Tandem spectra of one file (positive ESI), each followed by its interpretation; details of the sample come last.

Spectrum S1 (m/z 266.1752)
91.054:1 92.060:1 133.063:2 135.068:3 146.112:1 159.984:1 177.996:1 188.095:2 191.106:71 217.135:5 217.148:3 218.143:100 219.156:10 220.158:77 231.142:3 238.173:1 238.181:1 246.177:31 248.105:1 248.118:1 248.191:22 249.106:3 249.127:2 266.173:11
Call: Ion formula probably C15H24NO3+. Much of the strong signal is not assigned to this ion. tR 1109 s.

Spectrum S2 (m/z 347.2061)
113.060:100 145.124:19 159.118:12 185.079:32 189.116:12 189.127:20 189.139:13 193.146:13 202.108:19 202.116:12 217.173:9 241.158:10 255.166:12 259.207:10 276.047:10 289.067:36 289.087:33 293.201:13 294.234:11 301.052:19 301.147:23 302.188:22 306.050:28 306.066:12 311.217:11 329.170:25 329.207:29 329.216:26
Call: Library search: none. No confident formula. Small ions: 159.118 C12H15+, 145.124 C8H17O2+. tR 1109 s.

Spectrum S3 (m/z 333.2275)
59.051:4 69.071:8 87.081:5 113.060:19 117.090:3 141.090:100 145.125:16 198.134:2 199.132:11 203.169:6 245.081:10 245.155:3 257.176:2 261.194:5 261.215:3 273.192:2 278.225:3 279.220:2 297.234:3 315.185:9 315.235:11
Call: Ion formula probably C17H33O6+. Another ion of the same compound would help confirm this. tR 1111 s.

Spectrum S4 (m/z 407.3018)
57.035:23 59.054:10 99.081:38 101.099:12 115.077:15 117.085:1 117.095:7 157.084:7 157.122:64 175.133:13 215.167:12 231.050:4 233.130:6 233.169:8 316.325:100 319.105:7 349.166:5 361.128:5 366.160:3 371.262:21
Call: Ion formula probably C21H43O7+. tR 1116 s.

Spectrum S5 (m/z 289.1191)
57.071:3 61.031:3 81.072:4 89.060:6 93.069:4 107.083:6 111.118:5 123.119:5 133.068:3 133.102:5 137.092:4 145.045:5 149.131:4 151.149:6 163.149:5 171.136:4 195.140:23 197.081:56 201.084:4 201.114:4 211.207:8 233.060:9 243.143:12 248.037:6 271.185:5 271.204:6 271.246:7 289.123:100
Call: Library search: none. Tentative formulas, best first: C13H22O5P+, score 0.13. Small ions: 163.149 C12H19+, 151.149 C11H19+, 133.102 C10H13+, 111.118 C8H15+, 89.060 C4H9O2+, 57.071 C4H9+. tR 1118 s.

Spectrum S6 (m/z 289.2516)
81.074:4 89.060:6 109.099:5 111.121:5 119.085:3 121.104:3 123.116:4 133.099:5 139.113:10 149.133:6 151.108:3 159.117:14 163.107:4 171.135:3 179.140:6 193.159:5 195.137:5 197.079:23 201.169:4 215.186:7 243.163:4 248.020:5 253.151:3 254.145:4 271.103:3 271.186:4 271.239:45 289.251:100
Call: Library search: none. No confident formula. Small ions: 159.117 C12H15+, 149.133 C11H17+, 89.060 C4H9O2+. tR 1125 s.

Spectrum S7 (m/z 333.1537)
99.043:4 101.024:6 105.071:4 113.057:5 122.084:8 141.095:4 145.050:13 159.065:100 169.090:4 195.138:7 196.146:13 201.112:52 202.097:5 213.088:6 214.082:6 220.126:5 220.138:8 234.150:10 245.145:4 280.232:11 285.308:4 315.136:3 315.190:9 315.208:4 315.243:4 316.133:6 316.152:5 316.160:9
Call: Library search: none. No confident formula. Losses from the precursor: C5H8O4 to 201.112. Small ions: 101.024 C4H5O3+. tR 1127 s.

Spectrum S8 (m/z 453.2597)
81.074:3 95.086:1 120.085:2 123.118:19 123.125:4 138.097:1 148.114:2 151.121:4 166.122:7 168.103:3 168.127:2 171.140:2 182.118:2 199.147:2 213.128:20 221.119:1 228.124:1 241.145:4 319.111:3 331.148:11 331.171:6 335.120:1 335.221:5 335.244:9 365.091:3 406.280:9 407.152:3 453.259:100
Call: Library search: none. No confident formula. Small ions: 148.114 C10H14N+, 123.118 C9H15+, 95.086 C7H11+. tR 1128 s.

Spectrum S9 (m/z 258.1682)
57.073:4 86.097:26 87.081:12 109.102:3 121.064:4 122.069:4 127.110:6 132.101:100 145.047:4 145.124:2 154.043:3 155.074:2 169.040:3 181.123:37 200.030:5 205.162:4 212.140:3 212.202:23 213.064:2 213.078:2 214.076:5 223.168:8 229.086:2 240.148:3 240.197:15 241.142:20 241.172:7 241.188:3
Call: Ion formula probably C13H24NO4+. This spectrum alone may not be enough to confirm it. tR 1129 s.

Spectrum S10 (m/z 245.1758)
71.087:3 81.074:3 83.088:4 121.065:3 121.104:7 128.947:3 129.008:3 135.114:4 139.113:18[C9H15O+] 145.951:4 157.022:5 157.035:20 157.096:5 157.119:5 157.127:4 157.972:5 158.004:9 158.973:11 160.015:6 183.178:6 185.118:100[C10H17O3+] 187.016:5 188.986:6 199.135:7 204.007:11 227.091:4 227.164:20[C13H23O3+] 245.174:76[C13H25O4+ precursor]
Call: Ion C13H25O4+, likely [M+H]+ of C13H24O4; structure open. (p = 0.82). tR 1130 s.

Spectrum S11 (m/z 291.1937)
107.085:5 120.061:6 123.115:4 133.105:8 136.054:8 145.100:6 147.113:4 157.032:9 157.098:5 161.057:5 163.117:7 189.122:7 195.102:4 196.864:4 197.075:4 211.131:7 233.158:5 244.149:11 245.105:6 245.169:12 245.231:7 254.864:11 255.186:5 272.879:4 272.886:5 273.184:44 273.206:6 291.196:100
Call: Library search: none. Tentative formulas, best first: C18H27O3+, score 0.32. Losses from the precursor: H2O to 273.184. Small ions: 147.113 C6H15N2O2+. tR 1132 s.

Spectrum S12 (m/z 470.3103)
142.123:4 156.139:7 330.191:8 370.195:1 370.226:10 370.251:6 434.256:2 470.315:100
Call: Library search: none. Tentative formulas, best first: C25H44NO7+, score 0.28. tR 1133 s.

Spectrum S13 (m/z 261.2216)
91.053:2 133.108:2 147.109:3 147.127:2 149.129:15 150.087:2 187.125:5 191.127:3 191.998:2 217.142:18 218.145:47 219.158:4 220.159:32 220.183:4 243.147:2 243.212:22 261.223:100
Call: Ion formula probably C18H29O+. Another ion of the same compound would help confirm this. tR 1146 s.

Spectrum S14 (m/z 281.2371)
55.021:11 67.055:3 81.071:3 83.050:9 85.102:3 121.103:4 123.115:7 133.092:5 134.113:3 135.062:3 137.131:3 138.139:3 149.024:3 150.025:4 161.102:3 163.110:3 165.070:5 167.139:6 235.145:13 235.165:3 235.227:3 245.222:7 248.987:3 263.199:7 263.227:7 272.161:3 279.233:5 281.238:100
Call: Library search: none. No confident formula. Losses from the precursor: H2O to 263.227. Small ions: 81.071 C6H9+, 67.055 C5H7+. tR 1146 s.

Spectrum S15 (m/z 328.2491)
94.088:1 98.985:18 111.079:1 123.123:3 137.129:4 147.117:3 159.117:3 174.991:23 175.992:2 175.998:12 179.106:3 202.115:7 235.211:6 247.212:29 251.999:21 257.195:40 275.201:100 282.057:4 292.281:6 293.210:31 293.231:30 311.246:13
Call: Ion formula C18H34NO4+; adduct and structure open. tR 1151 s.

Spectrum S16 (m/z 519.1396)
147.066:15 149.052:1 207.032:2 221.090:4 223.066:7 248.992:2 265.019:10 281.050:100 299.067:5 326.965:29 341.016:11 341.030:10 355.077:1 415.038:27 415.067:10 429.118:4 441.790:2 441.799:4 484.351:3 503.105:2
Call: Likely siloxane background ion. (p = 0.95). tR 1153 s.

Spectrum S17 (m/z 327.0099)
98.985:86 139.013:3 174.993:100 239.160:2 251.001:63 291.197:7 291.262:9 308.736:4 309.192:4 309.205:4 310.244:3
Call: Ion formula probably C9H19Cl3O4P+. tR 1155 s.

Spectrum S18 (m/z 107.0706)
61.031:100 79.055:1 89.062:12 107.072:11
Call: Ion C4H11O3+, likely [M+H]+ of C4H10O3; structure open. Much of the strong signal is not assigned to this ion. tR 1157 s.

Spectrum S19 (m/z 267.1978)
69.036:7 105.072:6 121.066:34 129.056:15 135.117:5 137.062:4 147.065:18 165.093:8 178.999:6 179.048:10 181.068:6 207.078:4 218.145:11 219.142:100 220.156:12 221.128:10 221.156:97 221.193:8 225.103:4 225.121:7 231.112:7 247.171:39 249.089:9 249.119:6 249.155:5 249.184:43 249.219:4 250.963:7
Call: Ion formula probably C16H27O3+. This spectrum alone may not be enough to confirm it. tR 1158 s.

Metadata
Instrument: TripleTOF 5600
Treatment: 5.13 M NaCl
Method: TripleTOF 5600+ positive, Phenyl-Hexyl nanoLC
Material: culture medium
Run type: medium control
Dataset: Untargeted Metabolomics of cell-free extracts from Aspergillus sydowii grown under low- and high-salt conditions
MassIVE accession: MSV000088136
